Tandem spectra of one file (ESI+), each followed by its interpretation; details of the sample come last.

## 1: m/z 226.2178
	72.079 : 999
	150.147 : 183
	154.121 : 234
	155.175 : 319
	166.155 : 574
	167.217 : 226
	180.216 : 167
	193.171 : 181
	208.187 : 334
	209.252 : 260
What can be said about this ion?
Tentative composition C14H28NO+. This scan alone may not settle the call. Some main peaks are unassigned, so the spectrum may be mixed. Retention time: 25.9 min.

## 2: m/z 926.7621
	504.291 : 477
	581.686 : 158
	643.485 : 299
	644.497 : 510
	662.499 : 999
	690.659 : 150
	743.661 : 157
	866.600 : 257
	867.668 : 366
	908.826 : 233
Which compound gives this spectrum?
Tentative composition C54H105NO8P+. This ion alone may not settle the call. Retention time: 25.9 min.

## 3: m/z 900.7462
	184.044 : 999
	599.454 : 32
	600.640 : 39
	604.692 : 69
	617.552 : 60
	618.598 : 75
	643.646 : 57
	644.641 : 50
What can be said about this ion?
Tentative composition C52H103NO8P+. This scan alone may not settle the call. Retention time: 25.9 min.

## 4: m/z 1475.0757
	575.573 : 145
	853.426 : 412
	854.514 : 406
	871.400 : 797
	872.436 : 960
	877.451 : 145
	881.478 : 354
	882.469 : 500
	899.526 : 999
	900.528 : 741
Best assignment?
Tentative composition C81H154NO17P2+. This scan alone may not settle the call. Some main peaks are unassigned, so the spectrum may be mixed. Retention time: 25.9 min.

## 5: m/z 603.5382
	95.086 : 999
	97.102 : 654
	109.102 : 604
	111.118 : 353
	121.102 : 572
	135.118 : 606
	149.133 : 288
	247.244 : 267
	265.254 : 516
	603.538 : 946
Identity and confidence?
Fragment formulas: 135.118 C10H15+, 109.102 C8H13+, 97.102 C7H13+, 95.086 C7H11+. C39H71O4+; most likely C39H72O5 as [M+H-H2O]+. No structure assigned. Confidence 0.87. Retention time: 25.9 min.

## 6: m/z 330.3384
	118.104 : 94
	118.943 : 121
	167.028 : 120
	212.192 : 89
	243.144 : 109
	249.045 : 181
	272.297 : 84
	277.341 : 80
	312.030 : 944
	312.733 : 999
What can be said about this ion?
Tentative composition C20H44NO2+. Some main peaks are unassigned, so the spectrum may be mixed. Retention time: 26.0 min.

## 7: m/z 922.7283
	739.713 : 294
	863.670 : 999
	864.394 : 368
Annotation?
Tentative composition C52H102NNaO8P+. This ion alone may not settle the call. Retention time: 26.0 min.

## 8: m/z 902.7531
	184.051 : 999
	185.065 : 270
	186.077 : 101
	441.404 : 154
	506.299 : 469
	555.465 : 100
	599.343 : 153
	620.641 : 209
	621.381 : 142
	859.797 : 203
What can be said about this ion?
Tentative composition C52H103NO8P+. The selected precursor is its M+2 isotope peak. Retention time: 26.0 min.

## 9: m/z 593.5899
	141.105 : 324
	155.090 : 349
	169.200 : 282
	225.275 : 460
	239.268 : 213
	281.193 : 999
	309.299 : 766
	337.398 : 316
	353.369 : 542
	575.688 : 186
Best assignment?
Tentative composition C39H77O3+. This ion alone may not settle the call. Some main peaks are unassigned, so the spectrum may be mixed. Retention time: 26.0 min.

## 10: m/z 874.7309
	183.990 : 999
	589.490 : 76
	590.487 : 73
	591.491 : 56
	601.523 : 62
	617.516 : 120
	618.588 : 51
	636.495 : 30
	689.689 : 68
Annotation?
Tentative composition C50H101NO8P+. This scan alone may not settle the call. Retention time: 26.1 min.

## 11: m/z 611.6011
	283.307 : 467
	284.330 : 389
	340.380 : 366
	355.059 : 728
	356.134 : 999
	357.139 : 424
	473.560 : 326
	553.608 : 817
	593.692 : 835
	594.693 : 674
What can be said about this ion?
The ion is C39H79O4+. This scan alone may not settle the call. Some main peaks are unassigned, so the spectrum may be mixed. Retention time: 26.1 min.

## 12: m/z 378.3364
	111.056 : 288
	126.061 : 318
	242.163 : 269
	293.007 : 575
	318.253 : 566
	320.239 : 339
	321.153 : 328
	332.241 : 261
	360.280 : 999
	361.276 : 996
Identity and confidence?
Tentative composition C22H45NNaO2+. This ion alone may not settle the call. Some main peaks are unassigned, so the spectrum may be mixed. Retention time: 26.2 min.

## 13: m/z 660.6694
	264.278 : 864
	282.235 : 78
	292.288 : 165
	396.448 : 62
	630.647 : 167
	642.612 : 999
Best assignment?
Tentative composition C44H86NO2+. This scan alone may not settle the call. Some main peaks are unassigned, so the spectrum may be mixed. Retention time: 26.2 min.

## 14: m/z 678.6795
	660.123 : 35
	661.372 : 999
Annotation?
Tentative composition C44H88NO3+. This scan alone may not settle the call. Some main peaks are unassigned, so the spectrum may be mixed. Retention time: 26.3 min.

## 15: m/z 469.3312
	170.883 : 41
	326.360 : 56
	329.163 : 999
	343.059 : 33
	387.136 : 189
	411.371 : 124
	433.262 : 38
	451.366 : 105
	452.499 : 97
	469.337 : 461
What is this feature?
Tentative composition C28H46NaO4+. This scan alone may not settle the call. Some main peaks are unassigned, so the spectrum may be mixed. Retention time: 26.3 min.

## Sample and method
Species: Homo sapiens
Acquired on: LTQ Orbitrap Velos
This injection: time: 48 h; treatment: viral protein orf7a plasmid; strain: HEK293T; material: cells
Study: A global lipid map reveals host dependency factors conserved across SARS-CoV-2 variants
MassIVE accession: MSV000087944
